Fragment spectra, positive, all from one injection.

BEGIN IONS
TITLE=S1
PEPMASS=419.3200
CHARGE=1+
117.011 23
118.015 7
147.023 6
147.118 8 C11H15+
149.025 100 C8H5O3+
165.032 10
229.006 9
230.006 8
231.009 7
363.104 18
END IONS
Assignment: Ion C26H43O4+, likely [M+H]+ of C26H42O4; structure open. This scan alone may not settle the call. Confidence 0.71. tR 3139 s.

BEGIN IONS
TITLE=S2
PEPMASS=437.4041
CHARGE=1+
95.087 45 C7H11+
97.102 100 C7H13+
109.102 42 C8H13+
111.118 73 C8H15+
123.118 31 C9H15+
337.350 52 C23H45O+
347.335 83 C24H43O+
365.345 60 C24H45O2+
383.356 52 C24H47O3+
437.404 38 precursor
END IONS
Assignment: Tentative composition C28H53O3+. Confidence 0.72. tR 3144 s.

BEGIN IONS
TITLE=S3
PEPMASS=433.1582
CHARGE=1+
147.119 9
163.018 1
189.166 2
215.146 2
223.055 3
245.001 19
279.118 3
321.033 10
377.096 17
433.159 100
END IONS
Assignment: Neutral losses: C4H8 to 377.096. By mass alone: 147.119 C11H15+. Candidate ion formulas, none certain: C19H31O7P2+, score 0.36. tR 3165 s.

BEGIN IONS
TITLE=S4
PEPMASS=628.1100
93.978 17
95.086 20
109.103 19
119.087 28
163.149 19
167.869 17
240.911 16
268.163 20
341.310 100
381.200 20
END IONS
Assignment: By mass alone: 163.149 C12H19+, 119.087 C9H11+, 109.103 C8H13+, 95.086 C7H11+. tR 3192 s.

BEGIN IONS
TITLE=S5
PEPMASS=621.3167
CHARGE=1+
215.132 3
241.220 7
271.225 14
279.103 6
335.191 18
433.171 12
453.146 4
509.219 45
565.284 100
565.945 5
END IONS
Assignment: The ion is C33H51O7P2+. This scan alone may not settle the call. tR 3199 s.

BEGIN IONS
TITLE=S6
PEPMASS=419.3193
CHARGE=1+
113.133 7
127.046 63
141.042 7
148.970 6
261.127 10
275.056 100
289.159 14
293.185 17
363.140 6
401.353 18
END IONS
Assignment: Tentative composition C26H43O4+. This scan alone may not settle the call. Some main peaks are unassigned, so the spectrum may be mixed. tR 3205 s.

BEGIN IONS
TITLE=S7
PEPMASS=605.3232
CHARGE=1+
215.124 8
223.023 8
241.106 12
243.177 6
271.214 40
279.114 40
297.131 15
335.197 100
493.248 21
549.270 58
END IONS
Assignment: The ion is C33H51O6P2+. This scan alone may not settle the call. tR 3225 s.

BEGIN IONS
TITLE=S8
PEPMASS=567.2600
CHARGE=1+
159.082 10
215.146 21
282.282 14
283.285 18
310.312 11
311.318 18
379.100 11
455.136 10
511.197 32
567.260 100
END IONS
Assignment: Neutral losses: C4H8 to 511.197. tR 3231 s.

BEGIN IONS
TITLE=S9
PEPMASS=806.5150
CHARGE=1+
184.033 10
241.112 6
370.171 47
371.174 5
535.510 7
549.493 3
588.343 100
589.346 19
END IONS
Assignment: Tentative composition C48H69N3NaO6+. This scan alone may not settle the call. tR 3241 s.

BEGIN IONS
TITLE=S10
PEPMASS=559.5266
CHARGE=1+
95.087 8 C7H11+
399.366 10 C28H47O+
402.377 9 C27H48NO+
416.393 46 C28H50NO+
430.409 25 C29H52NO+
507.462 14
524.489 46 C36H62NO+
525.473 57
542.499 100 C36H64NO2+
559.526 20 precursor
END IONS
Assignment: Tentative composition C36H67N2O2+. Confidence 0.81. tR 3255 s.

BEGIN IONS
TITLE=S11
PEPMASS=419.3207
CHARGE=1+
95.087 6 C7H11+
117.011 9
121.104 3
123.118 5 C9H15+
135.119 4 C10H15+
149.025 100 C8H5O3+
247.932 3
401.386 4
END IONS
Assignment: Ion C26H43O4+, likely [M+H]+ of C26H42O4; structure open. This scan alone may not settle the call. Confidence 0.79. tR 3265 s.

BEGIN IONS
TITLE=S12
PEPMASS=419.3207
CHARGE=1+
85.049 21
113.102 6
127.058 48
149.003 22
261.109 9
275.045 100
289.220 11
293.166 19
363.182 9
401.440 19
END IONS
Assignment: Tentative composition C26H43O4+. This scan alone may not settle the call. Some main peaks are unassigned, so the spectrum may be mixed. tR 3266 s.

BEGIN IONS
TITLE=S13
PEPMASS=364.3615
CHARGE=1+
100.113 100 C6H14N+
247.243 6
265.241 4
266.300 3
280.182 3
319.339 4
329.343 8
346.188 16
347.378 26
END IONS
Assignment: Tentative composition C24H46NO+. Confidence 0.62. tR 3271 s.

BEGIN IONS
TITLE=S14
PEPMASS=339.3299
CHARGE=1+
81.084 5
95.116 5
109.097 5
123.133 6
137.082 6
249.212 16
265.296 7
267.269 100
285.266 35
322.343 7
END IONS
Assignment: The ion is C22H43O2+. This scan alone may not settle the call. tR 3280 s.

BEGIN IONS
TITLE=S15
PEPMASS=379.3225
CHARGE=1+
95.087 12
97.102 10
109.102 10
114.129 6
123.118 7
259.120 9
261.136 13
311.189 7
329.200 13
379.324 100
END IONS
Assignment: By mass alone: 123.118 C9H15+, 114.129 C7H16N+, 109.102 C8H13+, 97.102 C7H13+, 95.087 C7H11+. tR 3289 s.

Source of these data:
Species: Mus musculus
Acquired on: LTQ Orbitrap Velos
Preparation in this study: Lipid extraction from about 2x10^5 dendritic cells; LC-MS in positive ion mode on an LTQ Orbitrap Velos.
Material: dendritic cells
Time: 24 h
Method: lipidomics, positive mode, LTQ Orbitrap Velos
Treatment: mock inoculum
Data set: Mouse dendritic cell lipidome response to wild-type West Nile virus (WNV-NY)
